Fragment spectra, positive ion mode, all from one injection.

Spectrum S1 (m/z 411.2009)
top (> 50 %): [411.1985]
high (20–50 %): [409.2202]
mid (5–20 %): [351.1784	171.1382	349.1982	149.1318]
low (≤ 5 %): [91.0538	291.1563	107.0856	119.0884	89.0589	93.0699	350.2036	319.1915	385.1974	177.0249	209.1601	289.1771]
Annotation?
Ion C19H32NaO8+, likely [M+Na]+ of C19H32O8; structure open. Class: Carboxylic acids and derivatives. A better scan would help confirm this. tR 226 s.
Assigned peaks: 89.0589: C4H9O2+; 91.0538: C7H7+; 93.0699: C7H9+; 107.0856: C8H11+; 149.1318: C11H17+; 171.1382: C10H19O2+; 289.1771: C16H26NaO3+; 291.1563: C15H24NaO4+; 319.1915: C19H27O4+ loss of H5NaO4; 349.1982: C18H30NaO5+ loss of CH2O3; 411.1985: precursor

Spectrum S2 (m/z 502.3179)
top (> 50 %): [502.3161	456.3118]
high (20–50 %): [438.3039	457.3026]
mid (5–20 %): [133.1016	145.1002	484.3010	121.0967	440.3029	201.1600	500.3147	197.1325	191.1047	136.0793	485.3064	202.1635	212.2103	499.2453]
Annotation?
The ion is C29H44NO6+. A better scan would help confirm this. tR 236 s.

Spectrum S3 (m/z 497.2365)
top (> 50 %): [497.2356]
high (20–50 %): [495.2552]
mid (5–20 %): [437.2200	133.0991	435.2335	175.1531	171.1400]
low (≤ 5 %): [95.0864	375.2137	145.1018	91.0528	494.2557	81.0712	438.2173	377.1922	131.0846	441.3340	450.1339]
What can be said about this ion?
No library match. Formula: undetermined. Low-mass fragments fit 145.1018 C11H13+, 131.0846 C10H11+. tR 234 s.

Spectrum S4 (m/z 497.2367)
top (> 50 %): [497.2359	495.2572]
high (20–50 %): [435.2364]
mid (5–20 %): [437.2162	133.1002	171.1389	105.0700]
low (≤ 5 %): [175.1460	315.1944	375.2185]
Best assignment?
Ion formula probably C23H38NaO10+. This ion alone may not settle the call. tR 236 s.

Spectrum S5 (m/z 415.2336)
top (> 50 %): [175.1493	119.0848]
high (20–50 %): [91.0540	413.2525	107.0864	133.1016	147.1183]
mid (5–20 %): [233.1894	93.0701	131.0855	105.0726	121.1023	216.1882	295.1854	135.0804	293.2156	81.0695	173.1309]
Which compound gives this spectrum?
Ion formula probably C21H35O8+. A better scan would help confirm this. tR 235 s.

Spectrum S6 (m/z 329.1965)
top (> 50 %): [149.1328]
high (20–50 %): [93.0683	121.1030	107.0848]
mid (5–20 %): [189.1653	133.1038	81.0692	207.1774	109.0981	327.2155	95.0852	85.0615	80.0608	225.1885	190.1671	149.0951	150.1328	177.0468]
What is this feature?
The ion is C17H29O6+. A better scan would help confirm this. tR 227 s.

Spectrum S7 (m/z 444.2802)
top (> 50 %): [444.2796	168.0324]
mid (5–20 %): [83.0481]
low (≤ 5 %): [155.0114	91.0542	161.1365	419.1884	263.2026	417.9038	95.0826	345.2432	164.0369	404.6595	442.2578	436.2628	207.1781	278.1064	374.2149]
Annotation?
Ion formula probably C23H42NO5S+. A better scan would help confirm this. tR 235 s.
Assigned peaks: 83.0481: C5H7O+; 91.0542: C7H7+; 161.1365: C9H21S+; 164.0369: C5H10NO3S+; 168.0324: C4H10NO4S+; 263.2026: C14H31O2S+; 278.1064: C11H20NO5S+; 374.2149: C22H32NO2S+ loss of CH10O3; 444.2796: precursor

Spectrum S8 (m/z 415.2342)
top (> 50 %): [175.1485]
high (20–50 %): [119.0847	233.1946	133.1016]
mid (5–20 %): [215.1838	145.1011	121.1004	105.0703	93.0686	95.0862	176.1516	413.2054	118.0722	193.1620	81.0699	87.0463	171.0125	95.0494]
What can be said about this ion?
Ion C21H35O8+, likely [M+H]+ of C21H34O8; structure open. tR 239 s.
Assigned peaks: 81.0699: C6H9+; 95.0494: C6H7O+; 95.0862: C7H11+; 105.0703: C8H9+; 119.0847: C9H11+; 121.1004: C9H13+; 133.1016: C10H13+; 145.1011: C11H13+; 171.0125: C3H7O8+; 175.1485: C13H19+

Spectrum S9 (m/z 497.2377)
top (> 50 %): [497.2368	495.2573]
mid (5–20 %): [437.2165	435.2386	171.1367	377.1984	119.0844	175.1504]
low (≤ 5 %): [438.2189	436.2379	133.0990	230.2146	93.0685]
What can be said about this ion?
Ion formula probably C23H38NaO10+. tR 235 s.

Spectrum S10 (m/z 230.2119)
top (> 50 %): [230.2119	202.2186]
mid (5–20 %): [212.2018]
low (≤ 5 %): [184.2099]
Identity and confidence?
The ion is C13H28NO2+. A better scan would help confirm this. tR 234 s.

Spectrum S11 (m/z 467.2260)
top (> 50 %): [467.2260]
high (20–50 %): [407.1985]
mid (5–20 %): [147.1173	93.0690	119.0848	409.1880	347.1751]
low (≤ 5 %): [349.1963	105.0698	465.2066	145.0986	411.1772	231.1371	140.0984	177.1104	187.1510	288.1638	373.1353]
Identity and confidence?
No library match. Formula: undetermined. Low-mass fragments fit 147.1173 C11H15+, 119.0848 C9H11+, 105.0698 C8H9+, 93.0690 C7H9+. tR 214 s.

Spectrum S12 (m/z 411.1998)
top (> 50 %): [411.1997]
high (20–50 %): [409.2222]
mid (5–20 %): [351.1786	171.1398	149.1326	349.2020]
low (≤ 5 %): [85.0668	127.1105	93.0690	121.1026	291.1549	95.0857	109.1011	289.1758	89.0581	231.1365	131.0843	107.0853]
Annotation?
The ion is C19H32NaO8+. A better scan would help confirm this. tR 225 s.

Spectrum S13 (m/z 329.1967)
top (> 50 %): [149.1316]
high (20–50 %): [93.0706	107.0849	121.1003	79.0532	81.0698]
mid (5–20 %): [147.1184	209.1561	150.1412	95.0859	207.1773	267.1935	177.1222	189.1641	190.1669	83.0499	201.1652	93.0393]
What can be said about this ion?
Ion C17H29O6+, likely [M+H]+ of C17H28O6; structure open. A better scan would help confirm this. tR 226 s.
Assigned peaks: 79.0532: C6H7+; 81.0698: C6H9+; 83.0499: C5H7O+; 93.0706: C7H9+; 95.0859: C7H11+; 107.0849: C8H11+; 121.1003: C9H13+; 149.1316: C11H17+; 189.1641: C14H21+; 267.1935: C16H27O3+ loss of CH2O3

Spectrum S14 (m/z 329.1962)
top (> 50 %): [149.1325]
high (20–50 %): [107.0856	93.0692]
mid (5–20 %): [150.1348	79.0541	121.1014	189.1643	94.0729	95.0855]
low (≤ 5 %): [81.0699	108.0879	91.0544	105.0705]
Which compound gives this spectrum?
Ion C17H29O6+, likely [M+H]+ of C17H28O6; structure open. Class: Carboxylic acids and derivatives. tR 230 s.
Assigned peaks: 79.0541: C6H7+; 81.0699: C6H9+; 91.0544: C7H7+; 93.0692: C7H9+; 95.0855: C7H11+; 105.0705: C8H9+; 107.0856: C8H11+; 121.1014: C9H13+; 149.1325: C11H17+; 189.1643: C14H21+

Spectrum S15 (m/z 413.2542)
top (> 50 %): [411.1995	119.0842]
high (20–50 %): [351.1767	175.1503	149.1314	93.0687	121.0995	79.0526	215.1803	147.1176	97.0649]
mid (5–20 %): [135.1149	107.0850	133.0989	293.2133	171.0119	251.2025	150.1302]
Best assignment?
Ion formula probably C22H37O7+. A better scan would help confirm this. tR 238 s.

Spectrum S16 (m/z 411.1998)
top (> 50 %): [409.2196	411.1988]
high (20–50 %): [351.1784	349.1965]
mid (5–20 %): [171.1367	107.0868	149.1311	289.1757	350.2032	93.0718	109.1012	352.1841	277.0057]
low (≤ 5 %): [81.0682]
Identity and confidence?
Ion C19H32NaO8+, likely [M+Na]+ of C19H32O8; structure open. tR 227 s.

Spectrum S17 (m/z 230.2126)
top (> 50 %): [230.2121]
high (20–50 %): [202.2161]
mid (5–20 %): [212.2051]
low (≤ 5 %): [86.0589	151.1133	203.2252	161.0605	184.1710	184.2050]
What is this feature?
Ion C13H28NO2+, likely [M+H]+ of C13H27NO2; structure open. A better scan would help confirm this. tR 232 s.
Assigned peaks: 86.0589: C4H8NO+; 184.2050: C12H26N+ loss of CH2O2; 202.2161: C12H28NO+ loss of CO; 230.2121: precursor

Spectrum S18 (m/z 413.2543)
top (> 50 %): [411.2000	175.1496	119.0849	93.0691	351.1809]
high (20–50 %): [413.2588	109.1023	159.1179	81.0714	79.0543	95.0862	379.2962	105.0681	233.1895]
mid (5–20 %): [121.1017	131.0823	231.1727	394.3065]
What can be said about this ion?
Ion C22H37O7+, likely [M+H]+ of C22H36O7; structure open. tR 236 s.

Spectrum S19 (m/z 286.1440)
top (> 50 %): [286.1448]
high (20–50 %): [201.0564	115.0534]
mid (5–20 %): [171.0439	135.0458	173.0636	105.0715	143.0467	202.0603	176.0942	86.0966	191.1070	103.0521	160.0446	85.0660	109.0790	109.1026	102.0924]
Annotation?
The ion is C17H20NO3+. tR 228 s.

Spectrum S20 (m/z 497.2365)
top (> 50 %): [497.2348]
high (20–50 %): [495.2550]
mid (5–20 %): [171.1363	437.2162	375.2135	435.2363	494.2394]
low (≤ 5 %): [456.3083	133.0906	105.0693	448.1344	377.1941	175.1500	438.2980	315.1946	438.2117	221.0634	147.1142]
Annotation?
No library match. Formula: undetermined. Precursor loses C2H4O2 to 437.2162. Low-mass fragments fit 105.0693 C8H9+. tR 234 s.

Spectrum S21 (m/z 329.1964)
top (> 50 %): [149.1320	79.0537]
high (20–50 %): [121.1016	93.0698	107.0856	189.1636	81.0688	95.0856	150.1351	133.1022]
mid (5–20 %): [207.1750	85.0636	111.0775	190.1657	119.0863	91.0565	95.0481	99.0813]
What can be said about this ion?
Ion C17H29O6+, likely [M+H]+ of C17H28O6; structure open. A better scan would help confirm this. tR 227 s.
Assigned peaks: 79.0537: C6H7+; 81.0688: C6H9+; 93.0698: C7H9+; 95.0481: C6H7O+; 95.0856: C7H11+; 107.0856: C8H11+; 121.1016: C9H13+; 149.1320: C11H17+; 189.1636: C14H21+; 207.1750: C14H23O+

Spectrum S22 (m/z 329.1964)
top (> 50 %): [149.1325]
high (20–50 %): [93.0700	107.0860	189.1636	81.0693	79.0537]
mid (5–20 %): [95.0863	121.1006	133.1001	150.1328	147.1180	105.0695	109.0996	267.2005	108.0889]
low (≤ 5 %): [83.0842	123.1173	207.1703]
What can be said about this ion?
Ion C17H29O6+, likely [M+H]+ of C17H28O6; structure open. Class: Carboxylic acids and derivatives. tR 228 s.
Assigned peaks: 79.0537: C6H7+; 81.0693: C6H9+; 93.0700: C7H9+; 95.0863: C7H11+; 105.0695: C8H9+; 107.0860: C8H11+; 121.1006: C9H13+; 123.1173: C9H15+; 133.1001: C10H13+; 149.1325: C11H17+; 189.1636: C14H21+

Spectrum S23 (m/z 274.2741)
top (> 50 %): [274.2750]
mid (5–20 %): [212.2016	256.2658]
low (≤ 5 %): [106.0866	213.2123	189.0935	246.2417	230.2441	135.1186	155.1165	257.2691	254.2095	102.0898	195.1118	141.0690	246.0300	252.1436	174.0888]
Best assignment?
The ion is C16H36NO2+. tR 237 s.
Assigned peaks: 106.0866: C4H12NO2+; 212.2016: C13H26NO+ loss of C3H10O; 246.2417: C14H32NO2+ loss of C2H4; 274.2750: precursor
Chance of each structure: Palmitic acid, CCCCCCCCCCCCCCCC(=O)O as [M+NH4]+: 0.30; Lauryldiethanolamine, CCCCCCCCCCCCN(CCO)CCO as [M+H]+: 0.10; not listed: 0.60

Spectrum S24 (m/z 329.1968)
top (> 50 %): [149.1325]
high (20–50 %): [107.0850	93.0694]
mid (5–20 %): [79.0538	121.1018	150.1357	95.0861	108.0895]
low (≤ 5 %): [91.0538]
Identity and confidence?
Ion C17H29O6+, likely [M+H]+ of C17H28O6; structure open. Class: Carboxylic acids and derivatives. tR 231 s.
Assigned peaks: 79.0538: C6H7+; 91.0538: C7H7+; 93.0694: C7H9+; 95.0861: C7H11+; 107.0850: C8H11+; 121.1018: C9H13+; 149.1325: C11H17+

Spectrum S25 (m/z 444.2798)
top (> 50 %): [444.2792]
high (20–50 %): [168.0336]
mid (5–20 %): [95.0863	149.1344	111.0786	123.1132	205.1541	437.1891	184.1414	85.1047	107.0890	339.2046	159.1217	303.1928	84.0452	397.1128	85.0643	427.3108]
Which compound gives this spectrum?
Ion formula probably C23H42NO5S+. A better scan would help confirm this. tR 237 s.

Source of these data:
Sample origin: Homo sapiens
Mass spectrometer: maXis
This injection: method: maXis QTOF LC-MS; treatment: diet with fewer than 10 types of plants
Project: American Gut Project - Subset of High vs Low Plant Eaters - MZmine Processing for FBMN
Tags: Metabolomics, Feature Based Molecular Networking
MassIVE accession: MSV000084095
